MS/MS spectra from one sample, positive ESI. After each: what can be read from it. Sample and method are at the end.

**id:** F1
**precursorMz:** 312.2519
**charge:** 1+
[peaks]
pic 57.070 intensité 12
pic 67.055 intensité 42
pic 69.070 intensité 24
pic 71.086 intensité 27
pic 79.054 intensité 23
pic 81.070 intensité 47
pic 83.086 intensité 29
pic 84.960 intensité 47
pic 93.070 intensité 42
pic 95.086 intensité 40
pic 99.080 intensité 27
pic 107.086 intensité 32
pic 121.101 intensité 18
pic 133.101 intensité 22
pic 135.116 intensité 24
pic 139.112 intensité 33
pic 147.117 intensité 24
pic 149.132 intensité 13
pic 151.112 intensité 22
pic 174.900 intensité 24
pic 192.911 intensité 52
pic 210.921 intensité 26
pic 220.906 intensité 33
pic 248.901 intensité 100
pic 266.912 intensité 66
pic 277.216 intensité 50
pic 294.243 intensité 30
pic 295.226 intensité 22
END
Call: Best ion formula, uncertain: C18H34NO3+. RT 5.6 min.
Peak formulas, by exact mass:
- 57.070 C4H9+
- 67.055 C5H7+
- 69.070 C5H9+
- 71.086 C5H11+
- 79.054 C6H7+
- 81.070 C6H9+
- 83.086 C6H11+
- 93.070 C7H9+
- 95.086 C7H11+
- 99.080 C6H11O+
- 107.086 C8H11+
- 121.101 C9H13+ (loss of C9H21NO3)
- 133.101 C10H13+ (loss of C8H21NO3)
- 135.116 C10H15+ (loss of C8H19NO3)
- 139.112 C9H15O+ (loss of C9H19NO2)
- 147.117 C11H15+ (loss of C7H19NO3)
- 149.132 C11H17+ (loss of C7H17NO3)
- 151.112 C10H15O+ (loss of C8H19NO2)
- 277.216 C18H29O2+ (loss of H2O + NH3)
- 294.243 C18H32NO2+ (loss of H2O)
- 295.226 C18H31O3+ (loss of NH3)

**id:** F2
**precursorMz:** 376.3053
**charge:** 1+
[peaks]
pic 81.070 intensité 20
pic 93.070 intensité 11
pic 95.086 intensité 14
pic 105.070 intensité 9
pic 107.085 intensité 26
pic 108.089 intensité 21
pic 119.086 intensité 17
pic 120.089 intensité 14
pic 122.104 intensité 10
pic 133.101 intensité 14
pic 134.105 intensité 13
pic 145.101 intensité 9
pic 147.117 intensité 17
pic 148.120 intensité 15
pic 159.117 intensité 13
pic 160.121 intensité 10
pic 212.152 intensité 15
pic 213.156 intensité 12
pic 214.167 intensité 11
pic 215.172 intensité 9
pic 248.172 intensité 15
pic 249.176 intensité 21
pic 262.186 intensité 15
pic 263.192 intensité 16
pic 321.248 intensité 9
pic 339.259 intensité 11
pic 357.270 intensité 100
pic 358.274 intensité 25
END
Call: Small ions: 159.117 C12H15+, 147.117 C11H15+, 145.101 C11H13+, 133.101 C10H13+, 119.086 C9H11+, 107.085 C8H11+, 105.070 C8H9+, 95.086 C7H11+, 93.070 C7H9+, 81.070 C6H9+. RT 4.4 min.

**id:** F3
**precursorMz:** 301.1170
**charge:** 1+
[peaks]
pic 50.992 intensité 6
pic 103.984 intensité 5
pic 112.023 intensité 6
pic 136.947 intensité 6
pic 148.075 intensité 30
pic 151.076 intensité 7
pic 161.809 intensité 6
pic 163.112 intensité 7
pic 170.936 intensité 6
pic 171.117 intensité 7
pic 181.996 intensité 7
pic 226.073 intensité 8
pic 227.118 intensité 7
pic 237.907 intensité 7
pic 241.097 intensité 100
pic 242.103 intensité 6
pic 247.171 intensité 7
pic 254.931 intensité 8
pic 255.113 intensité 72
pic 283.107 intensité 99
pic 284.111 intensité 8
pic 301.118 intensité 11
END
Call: C16H17N2O4+; most likely C16H16N2O4 as [M+H]+. No structure assigned. RT 3.7 min.
Possible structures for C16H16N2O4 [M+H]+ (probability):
- C=CC1=C(C)C(=CC2=NC(=O)C(CCC(=O)O)=C2C)NC1=O, p=0.15
- something else, p=0.85
Peak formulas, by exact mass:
- 148.075 C9H10NO+ (loss of C7H7NO3)
- 151.076 C9H11O2+ (loss of C7H6N2O2)
- 171.117 C13H15+ (loss of C3H2N2O4)
- 227.118 C14H15N2O+ (loss of C2H2O3)
- 241.097 C14H13N2O2+ (loss of C2H4O2)
- 255.113 C15H15N2O2+ (loss of CH2O2)
- 283.107 C16H15N2O3+ (loss of H2O)
- 301.118 precursor

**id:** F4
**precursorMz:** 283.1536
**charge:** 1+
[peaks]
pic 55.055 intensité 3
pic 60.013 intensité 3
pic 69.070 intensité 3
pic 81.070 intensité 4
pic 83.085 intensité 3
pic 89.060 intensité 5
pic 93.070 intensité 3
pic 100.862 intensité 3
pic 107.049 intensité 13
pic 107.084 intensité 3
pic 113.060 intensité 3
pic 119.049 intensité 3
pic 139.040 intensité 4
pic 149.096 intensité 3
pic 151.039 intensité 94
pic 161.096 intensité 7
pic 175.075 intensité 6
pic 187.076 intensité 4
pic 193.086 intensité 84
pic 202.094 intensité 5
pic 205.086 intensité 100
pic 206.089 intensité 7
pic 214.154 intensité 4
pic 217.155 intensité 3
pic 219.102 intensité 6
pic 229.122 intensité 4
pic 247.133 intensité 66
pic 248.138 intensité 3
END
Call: C15H23O5+; most likely C15H22O5 as [M+H]+. No structure assigned. RT 3.9 min.
Peak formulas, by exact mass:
- 81.070 C6H9+
- 89.060 C4H9O2+ (loss of C11H14O3)
- 107.049 C7H7O+ (loss of C8H16O4)
- 151.039 C8H7O3+ (loss of C7H16O2)
- 161.096 C11H13O+ (loss of C4H10O4)
- 193.086 C11H13O3+ (loss of C4H10O2)
- 205.086 C12H13O3+ (loss of C3H10O2)
- 219.102 C13H15O3+ (loss of C2H8O2)
- 247.133 C15H19O3+ (loss of 2 H2O)

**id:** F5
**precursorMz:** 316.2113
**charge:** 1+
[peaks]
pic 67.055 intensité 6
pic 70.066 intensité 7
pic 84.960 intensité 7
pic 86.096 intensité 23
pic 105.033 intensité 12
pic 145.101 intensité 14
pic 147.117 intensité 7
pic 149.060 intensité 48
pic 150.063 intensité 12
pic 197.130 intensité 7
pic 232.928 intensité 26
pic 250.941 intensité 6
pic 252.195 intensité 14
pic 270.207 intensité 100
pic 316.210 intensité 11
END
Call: Best ion formula, uncertain: C16H30NO5+. RT 3.1 min.
Peak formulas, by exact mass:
- 67.055 C5H7+
- 70.066 C4H8N+
- 86.096 C5H12N+
- 105.033 C7H5O+
- 145.101 C11H13+ (loss of C5H17NO5)
- 147.117 C11H15+ (loss of C5H15NO5)
- 149.060 C9H9O2+ (loss of C7H21NO3)
- 252.195 C15H26NO2+ (loss of CH2O2 + H2O)
- 270.207 C15H28NO3+ (loss of CH2O2)
- 316.210 precursor

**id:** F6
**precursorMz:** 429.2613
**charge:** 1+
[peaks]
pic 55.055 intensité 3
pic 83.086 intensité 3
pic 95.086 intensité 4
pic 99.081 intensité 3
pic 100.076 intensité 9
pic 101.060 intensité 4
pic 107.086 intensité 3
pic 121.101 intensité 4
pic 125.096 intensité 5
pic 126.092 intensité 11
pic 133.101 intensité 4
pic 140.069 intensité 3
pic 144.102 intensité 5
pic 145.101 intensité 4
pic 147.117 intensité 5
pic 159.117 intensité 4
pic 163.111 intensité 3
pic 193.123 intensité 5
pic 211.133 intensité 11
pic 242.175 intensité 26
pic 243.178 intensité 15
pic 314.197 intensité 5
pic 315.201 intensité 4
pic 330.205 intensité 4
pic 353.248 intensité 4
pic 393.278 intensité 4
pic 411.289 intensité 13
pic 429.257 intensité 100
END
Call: Small ions: 159.117 C12H15+, 147.117 C11H15+, 145.101 C11H13+, 144.102 C7H14NO2+, 133.101 C10H13+, 126.092 C7H12NO+, 125.096 C8H13O+, 121.101 C9H13+, 107.086 C8H11+, 101.060 C5H9O2+, 100.076 C5H10NO+, 99.081 C6H11O+, 95.086 C7H11+, 83.086 C6H11+, 55.055 C4H7+. RT 4.4 min.

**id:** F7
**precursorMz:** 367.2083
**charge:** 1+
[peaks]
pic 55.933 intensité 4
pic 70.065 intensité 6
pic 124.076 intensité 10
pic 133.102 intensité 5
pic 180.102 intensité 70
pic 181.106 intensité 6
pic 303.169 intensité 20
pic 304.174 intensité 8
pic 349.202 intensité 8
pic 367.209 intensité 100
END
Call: Best ion formula, uncertain: C18H32NaO6+. This scan alone may not settle the call. RT 3.5 min.

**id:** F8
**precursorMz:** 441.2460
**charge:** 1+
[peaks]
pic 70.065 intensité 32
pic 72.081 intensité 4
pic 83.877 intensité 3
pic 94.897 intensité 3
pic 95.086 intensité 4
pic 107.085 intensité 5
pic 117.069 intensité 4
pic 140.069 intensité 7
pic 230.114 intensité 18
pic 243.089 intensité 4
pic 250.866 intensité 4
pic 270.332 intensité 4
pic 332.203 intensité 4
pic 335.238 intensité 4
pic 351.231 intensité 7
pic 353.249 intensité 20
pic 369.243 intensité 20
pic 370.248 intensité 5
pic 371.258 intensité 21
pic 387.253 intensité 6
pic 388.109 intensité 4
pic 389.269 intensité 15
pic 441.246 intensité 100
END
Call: Small ions: 107.085 C8H11+, 95.086 C7H11+, 72.081 C4H10N+, 70.065 C4H8N+. RT 3.7 min.

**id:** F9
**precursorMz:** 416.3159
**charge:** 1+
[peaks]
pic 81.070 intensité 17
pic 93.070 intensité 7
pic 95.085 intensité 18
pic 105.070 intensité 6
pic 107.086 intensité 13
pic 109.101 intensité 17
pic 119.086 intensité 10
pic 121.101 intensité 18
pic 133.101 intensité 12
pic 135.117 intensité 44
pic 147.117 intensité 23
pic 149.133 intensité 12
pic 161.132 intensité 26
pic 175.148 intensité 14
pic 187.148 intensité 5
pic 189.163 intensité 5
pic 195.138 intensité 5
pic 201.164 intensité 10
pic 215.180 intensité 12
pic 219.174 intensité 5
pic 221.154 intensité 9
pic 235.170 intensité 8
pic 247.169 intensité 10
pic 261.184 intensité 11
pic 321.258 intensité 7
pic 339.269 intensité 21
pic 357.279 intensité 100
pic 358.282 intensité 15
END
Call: Best ion formula, uncertain: C26H42NO3+. This scan alone may not settle the call. RT 5.4 min.
Peak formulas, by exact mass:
- 81.070 C6H9+
- 93.070 C7H9+
- 95.085 C7H11+
- 105.070 C8H9+
- 107.086 C8H11+
- 109.101 C8H13+
- 119.086 C9H11+
- 121.101 C9H13+
- 133.101 C10H13+
- 135.117 C10H15+
- 147.117 C11H15+
- 149.133 C11H17+
- 161.132 C12H17+
- 175.148 C13H19+
- 187.148 C14H19+
- 189.163 C14H21+
- 195.138 C12H19O2+
- 201.164 C15H21+
- 215.180 C16H23+
- 219.174 C15H23O+ (loss of C11H19NO2)
- 221.154 C14H21O2+ (loss of C12H21NO)
- 235.170 C15H23O2+ (loss of C11H19NO)
- 247.169 C16H23O2+ (loss of C10H19NO)
- 261.184 C17H25O2+ (loss of C9H17NO)
- 321.258 C24H33+ (loss of C2H9NO3)
- 339.269 C24H35O+ (loss of C2H7NO2)
- 357.279 C24H37O2+ (loss of C2H5NO)

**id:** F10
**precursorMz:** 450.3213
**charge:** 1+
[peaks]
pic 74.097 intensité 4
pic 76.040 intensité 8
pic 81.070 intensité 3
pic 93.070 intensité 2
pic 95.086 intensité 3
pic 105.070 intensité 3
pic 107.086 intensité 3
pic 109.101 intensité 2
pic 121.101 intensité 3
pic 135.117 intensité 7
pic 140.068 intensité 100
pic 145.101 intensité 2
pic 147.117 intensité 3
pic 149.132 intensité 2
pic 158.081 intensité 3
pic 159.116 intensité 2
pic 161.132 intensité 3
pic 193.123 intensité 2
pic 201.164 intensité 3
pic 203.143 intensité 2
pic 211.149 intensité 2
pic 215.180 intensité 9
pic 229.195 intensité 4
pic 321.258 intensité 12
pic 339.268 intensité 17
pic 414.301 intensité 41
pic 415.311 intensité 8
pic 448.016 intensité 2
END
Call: Ion formula C26H44NO5+; adduct and structure open. Some main peaks are unassigned, so the spectrum may be mixed. RT 5.2 min.

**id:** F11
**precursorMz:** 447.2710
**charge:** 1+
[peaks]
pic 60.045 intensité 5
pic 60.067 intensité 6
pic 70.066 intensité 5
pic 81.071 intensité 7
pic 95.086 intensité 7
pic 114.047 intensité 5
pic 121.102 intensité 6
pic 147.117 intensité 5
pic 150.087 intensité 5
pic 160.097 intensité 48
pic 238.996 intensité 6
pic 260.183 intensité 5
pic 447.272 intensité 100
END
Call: Best ion formula, uncertain: C24H40NaO6+. This scan alone may not settle the call. RT 4.0 min.

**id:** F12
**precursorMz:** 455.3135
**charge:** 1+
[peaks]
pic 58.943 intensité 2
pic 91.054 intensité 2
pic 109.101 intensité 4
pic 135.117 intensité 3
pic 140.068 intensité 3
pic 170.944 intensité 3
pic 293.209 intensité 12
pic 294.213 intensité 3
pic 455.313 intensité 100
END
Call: C27H44NaO4+; most likely C27H44O4 as [M+Na]+. No structure assigned. RT 5.0 min.
Possible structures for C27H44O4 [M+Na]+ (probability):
- Chlorogenin, CC1CCC2(OC1)OC1CC3C4CC(O)C5CC(O)CCC5(C)C4CCC3(C)C1C2C, p=0.15
- Gitogenin, CC1CCC2(OC1)OC1CC3C4CCC5CC(O)C(O)CC5(C)C4CCC3(C)C1C2C, p=0.03
- something else, p=0.82
Peak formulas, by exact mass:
- 91.054 C7H7+
- 109.101 C8H13+
- 135.117 C10H15+
- 293.209 C16H30NaO3+ (loss of C11H14O)
- 455.313 precursor

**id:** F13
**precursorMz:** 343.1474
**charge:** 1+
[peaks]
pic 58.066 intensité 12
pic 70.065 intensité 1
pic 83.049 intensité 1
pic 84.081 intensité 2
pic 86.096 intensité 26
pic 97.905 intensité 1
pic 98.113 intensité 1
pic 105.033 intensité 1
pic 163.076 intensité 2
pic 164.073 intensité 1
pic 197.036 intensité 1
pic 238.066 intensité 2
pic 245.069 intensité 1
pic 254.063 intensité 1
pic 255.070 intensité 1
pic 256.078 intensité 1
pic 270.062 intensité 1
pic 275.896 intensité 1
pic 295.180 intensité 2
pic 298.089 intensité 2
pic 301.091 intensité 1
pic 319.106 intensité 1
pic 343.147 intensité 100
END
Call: C19H23N2O2S+; most likely C19H22N2O2S as [M+H]+. No structure assigned. RT 3.1 min.
Possible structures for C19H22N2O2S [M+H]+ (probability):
- CC(=O)c1ccc2c(c1)N(CCCN(C)C)c1ccccc1S2=O (in silico), p=0.18
- something else, p=0.82
Peak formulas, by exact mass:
- 58.066 C3H8N+
- 70.065 C4H8N+
- 83.049 C5H7O+
- 84.081 C5H10N+
- 86.096 C5H12N+
- 105.033 C7H5O+
- 163.076 C10H11O2+ (loss of C9H12N2S)
- 164.073 C6H14NO2S+ (loss of C13H9N)
- 254.063 C15H12NOS+ (loss of C4H11NO)
- 256.078 C15H14NOS+ (loss of C4H9NO)
- 295.180 C19H23N2O+ (loss of OS)
- 298.089 C17H16NO2S+ (loss of C2H7N)
- 343.147 precursor

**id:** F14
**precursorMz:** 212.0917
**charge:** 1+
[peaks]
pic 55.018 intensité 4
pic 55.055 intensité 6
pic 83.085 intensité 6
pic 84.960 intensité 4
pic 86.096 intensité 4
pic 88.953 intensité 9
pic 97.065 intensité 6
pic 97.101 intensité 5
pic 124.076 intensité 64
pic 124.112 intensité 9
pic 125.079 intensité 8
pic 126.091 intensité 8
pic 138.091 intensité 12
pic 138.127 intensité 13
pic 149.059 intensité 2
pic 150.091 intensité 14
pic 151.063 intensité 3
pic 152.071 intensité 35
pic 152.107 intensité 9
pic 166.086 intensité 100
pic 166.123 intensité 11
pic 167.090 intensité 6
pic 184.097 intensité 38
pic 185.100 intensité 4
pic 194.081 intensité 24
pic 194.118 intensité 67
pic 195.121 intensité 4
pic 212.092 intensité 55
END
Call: C10H14NO4+; most likely C10H13NO4 as [M+H]+. No structure assigned. RT 3.0 min.
Peak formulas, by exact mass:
- 55.018 C3H3O+ (loss of C7H11NO3)
- 55.055 C4H7+ (loss of C6H7NO4)
- 83.085 C6H11+ (loss of C4H3NO4)
- 97.065 C6H9O+ (loss of C4H5NO3)
- 97.101 C7H13+ (loss of C3HNO4)
- 124.076 C7H10NO+ (loss of C3H4O3)
- 124.112 C8H14N+ (loss of C2O4)
- 126.091 C7H12NO+ (loss of C3H2O3)
- 138.091 C8H12NO+ (loss of C2H2O3)
- 150.091 C9H12NO+ (loss of CH2O3)
- 152.071 C8H10NO2+ (loss of C2H4O2)
- 166.086 C9H12NO2+ (loss of CH2O2)
- 184.097 C9H14NO3+ (loss of CO)
- 194.081 C10H12NO3+ (loss of H2O)
- 212.092 precursor

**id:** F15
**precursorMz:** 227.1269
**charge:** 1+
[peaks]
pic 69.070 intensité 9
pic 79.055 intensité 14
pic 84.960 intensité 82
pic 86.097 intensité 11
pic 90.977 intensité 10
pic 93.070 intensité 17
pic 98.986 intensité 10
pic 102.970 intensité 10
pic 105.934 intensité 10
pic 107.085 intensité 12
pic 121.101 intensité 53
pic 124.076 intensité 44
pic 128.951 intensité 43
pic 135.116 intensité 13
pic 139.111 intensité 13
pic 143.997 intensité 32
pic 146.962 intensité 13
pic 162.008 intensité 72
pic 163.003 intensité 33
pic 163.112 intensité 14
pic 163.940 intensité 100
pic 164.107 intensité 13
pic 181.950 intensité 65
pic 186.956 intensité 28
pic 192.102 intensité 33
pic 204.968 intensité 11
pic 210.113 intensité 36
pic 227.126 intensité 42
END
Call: Mass differences fit CH2O2 + H2O to 163.112. Small ions: 163.112 C11H15O+, 135.116 C10H15+, 121.101 C9H13+, 107.085 C8H11+, 93.070 C7H9+, 86.097 C5H12N+, 79.055 C6H7+, 69.070 C5H9+. RT 2.9 min.

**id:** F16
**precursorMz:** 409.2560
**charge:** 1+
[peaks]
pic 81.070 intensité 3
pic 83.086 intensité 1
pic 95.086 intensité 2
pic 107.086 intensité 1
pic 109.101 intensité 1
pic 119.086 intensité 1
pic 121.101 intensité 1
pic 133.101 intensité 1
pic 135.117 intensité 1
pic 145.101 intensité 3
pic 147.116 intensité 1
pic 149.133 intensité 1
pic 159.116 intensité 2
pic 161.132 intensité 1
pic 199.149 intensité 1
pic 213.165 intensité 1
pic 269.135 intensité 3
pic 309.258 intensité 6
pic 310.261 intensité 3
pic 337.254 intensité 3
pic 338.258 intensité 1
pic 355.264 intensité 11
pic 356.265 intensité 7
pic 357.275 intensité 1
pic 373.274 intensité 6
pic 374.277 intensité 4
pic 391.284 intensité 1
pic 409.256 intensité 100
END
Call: Ion formula C21H38NaO6+; adduct and structure open. Another ion of the same compound would help confirm this. RT 5.4 min.

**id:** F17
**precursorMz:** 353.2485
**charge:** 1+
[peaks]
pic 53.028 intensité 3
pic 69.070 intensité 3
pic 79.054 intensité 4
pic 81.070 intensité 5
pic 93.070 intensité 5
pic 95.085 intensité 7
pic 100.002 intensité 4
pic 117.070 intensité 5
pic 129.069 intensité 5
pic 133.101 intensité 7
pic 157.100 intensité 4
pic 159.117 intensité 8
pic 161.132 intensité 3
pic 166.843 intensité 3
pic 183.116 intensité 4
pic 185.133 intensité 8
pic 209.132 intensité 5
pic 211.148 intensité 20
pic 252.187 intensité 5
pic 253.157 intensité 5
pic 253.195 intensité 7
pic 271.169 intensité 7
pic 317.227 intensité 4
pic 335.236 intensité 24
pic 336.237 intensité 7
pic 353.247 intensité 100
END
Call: Best ion formula, uncertain: C24H33O2+. RT 3.6 min.
Peak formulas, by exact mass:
- 69.070 C5H9+
- 79.054 C6H7+
- 81.070 C6H9+
- 93.070 C7H9+
- 95.085 C7H11+
- 117.070 C9H9+
- 129.069 C10H9+
- 133.101 C10H13+
- 159.117 C12H15+ (loss of C12H18O2)
- 161.132 C12H17+ (loss of C12H16O2)
- 183.116 C14H15+ (loss of C10H18O2)
- 185.133 C14H17+ (loss of C10H16O2)
- 209.132 C16H17+ (loss of C8H16O2)
- 211.148 C16H19+ (loss of C8H14O2)
- 252.187 C19H24+•
- 253.195 C19H25+ (loss of C5H8O2)
- 271.169 C18H23O2+ (loss of C6H10)
- 317.227 C24H29+ (loss of 2 H2O)
- 335.236 C24H31O+ (loss of H2O)
- 353.247 precursor

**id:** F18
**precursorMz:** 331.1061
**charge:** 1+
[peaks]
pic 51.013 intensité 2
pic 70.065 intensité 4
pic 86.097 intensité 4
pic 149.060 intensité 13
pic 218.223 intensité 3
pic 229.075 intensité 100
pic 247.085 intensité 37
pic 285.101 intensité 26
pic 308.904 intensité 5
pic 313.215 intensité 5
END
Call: Mass differences fit CH2O2 to 285.101. Formula candidates: C14H20ClN2O5+ (score 0.15, explains 79%); C12H19N4O5S+ (score 0.13, explains 79%). RT 3.3 min.

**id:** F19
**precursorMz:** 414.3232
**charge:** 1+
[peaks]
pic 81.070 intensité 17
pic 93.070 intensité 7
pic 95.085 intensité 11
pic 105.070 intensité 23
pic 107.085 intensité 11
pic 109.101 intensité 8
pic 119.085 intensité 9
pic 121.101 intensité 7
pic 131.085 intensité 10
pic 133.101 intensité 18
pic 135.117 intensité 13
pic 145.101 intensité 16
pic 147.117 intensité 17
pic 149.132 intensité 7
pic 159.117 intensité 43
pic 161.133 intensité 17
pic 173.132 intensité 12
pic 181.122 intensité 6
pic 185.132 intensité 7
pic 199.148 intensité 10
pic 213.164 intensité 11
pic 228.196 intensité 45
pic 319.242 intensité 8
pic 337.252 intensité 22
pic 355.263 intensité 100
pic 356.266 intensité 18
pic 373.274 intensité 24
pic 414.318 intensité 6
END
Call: Small ions: 173.132 C13H17+, 161.133 C12H17+, 159.117 C12H15+, 149.132 C11H17+, 147.117 C11H15+, 145.101 C11H13+, 135.117 C10H15+, 133.101 C10H13+, 131.085 C10H11+, 121.101 C9H13+, 119.085 C9H11+, 109.101 C8H13+, 107.085 C8H11+, 105.070 C8H9+, 95.085 C7H11+, 93.070 C7H9+, 81.070 C6H9+. RT 4.7 min.

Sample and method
Species: Mus musculus
MS platform: Q Exactive
Preparation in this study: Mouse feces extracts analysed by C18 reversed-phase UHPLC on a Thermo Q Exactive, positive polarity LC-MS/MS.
Genotype: wild type
Medium: high-fat diet
Material: feces
Data set: SEED - Fpr1
Tags: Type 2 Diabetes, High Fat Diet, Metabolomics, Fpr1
